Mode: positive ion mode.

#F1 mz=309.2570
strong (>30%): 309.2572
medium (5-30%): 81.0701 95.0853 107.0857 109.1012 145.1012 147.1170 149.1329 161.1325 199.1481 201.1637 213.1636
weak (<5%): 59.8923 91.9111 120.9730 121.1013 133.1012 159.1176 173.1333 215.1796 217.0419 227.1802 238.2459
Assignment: Ion formula C23H33+; adduct and structure open. A better scan would help confirm this. Retention time: 312 s.
Fragment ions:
- m/z 309.2572 C23H33+ (precursor)
- m/z 227.1802 C17H23+ (loss of C6H10)
- m/z 215.1796 C16H23+ (loss of C7H10)
- m/z 213.1636 C16H21+ (loss of C7H12)
- m/z 201.1637 C15H21+
- m/z 199.1481 C15H19+
- m/z 173.1333 C13H17+
- m/z 161.1325 C12H17+
- m/z 159.1176 C12H15+
- m/z 149.1329 C11H17+
- m/z 147.1170 C11H15+
- m/z 145.1012 C11H13+
- m/z 133.1012 C10H13+
- m/z 121.1013 C9H13+
- m/z 109.1012 C8H13+
- m/z 107.0857 C8H11+
- m/z 95.0853 C7H11+
- m/z 81.0701 C6H9+

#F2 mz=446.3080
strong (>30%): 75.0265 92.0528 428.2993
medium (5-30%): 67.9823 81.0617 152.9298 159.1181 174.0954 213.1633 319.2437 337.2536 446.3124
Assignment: Best ion formula, uncertain: C27H44NO2S+. Retention time: 308 s.
Fragment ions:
- m/z 446.3124 C27H44NO2S+ (precursor)
- m/z 428.2993 C27H42NOS+ (loss of H2O)
- m/z 337.2536 C24H33O+
- m/z 213.1633 C16H21+
- m/z 174.0954 C8H16NOS+
- m/z 92.0528 C3H10NS+
- m/z 75.0265 C3H7S+
Candidates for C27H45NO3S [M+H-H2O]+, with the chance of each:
- 0.14 CSCCNC(=O)CCC(C)C1CCC2C3C(=O)CC4CC(O)CCC4(C)C3CCC12C (in silico)
- 0.86 something else

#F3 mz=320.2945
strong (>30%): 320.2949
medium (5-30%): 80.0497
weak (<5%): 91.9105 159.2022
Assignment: Ion C21H38NO+, likely [M+H]+ of C21H37NO; structure open. Class: Pyridines and derivatives. Retention time: 310 s.
Fragment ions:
- m/z 320.2949 C21H38NO+ (precursor)
- m/z 80.0497 C5H6N+

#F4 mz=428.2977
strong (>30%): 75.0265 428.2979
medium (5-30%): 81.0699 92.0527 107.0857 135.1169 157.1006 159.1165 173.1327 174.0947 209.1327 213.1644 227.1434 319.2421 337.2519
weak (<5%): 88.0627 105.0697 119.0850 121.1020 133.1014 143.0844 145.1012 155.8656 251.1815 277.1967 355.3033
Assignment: Best ion formula, uncertain: C27H42NOS+. Retention time: 307 s.
Fragment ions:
- m/z 428.2979 C27H42NOS+ (precursor)
- m/z 337.2519 C24H33O+ (loss of C3H9NS)
- m/z 319.2421 C24H31+
- m/z 227.1434 C16H19O+
- m/z 213.1644 C16H21+
- m/z 209.1327 C16H17+
- m/z 174.0947 C8H16NOS+
- m/z 173.1327 C13H17+
- m/z 159.1165 C12H15+
- m/z 157.1006 C12H13+
- m/z 145.1012 C11H13+
- m/z 135.1169 C10H15+
- m/z 121.1020 C9H13+
- m/z 119.0850 C9H11+
- m/z 107.0857 C8H11+
- m/z 105.0697 C8H9+
- m/z 92.0527 C3H10NS+
- m/z 81.0699 C6H9+
- m/z 75.0265 C3H7S+
Candidates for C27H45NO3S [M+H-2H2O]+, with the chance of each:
- 0.19 CSCCNC(=O)CCC(C)C1CCC2C3C=CC4CC(O)CCC4(C)C3CC(O)C12C (in silico)
- 0.81 something else

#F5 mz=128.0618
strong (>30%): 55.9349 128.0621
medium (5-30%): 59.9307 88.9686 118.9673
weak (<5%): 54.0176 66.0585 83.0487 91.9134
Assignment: Likely inorganic or metal-containing ion. Retention time: 308 s.

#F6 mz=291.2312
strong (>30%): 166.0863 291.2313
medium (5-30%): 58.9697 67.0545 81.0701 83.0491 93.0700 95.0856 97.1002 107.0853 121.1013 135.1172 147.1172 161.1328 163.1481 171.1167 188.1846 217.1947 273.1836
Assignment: Ion formula C19H31O2+; adduct and structure open. A better scan would help confirm this. Retention time: 308 s.

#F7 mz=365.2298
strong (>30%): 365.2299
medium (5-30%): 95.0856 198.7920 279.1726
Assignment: Best ion formula, uncertain: C19H34NaO5+. Another ion of the same compound would help confirm this. Retention time: 314 s.
Fragment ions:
- m/z 365.2299 C19H34NaO5+ (precursor)
- m/z 95.0856 C7H11+

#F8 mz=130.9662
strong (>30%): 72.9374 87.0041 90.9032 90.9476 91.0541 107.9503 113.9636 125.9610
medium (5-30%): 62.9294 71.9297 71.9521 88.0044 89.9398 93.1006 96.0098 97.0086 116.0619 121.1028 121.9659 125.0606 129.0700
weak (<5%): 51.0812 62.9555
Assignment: Likely inorganic or metal-containing ion. Retention time: 310 s.

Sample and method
Organism or sample type: Mus musculus
Mass spectrometer: Q Exactive
Social defeat: SHC
Setting: chronic disruption of rhythms
Time: day 48
Treatment: vehicle (borate-buffered saline)
Strain: C57BL/6N
Method: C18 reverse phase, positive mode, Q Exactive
Material: feces
Latitude and longitude as deposited: 40.10 N, 107.25 W
Data set: ONR Primary - Stool
Tags: GNPS, stool, sleep, metabolomics
MassIVE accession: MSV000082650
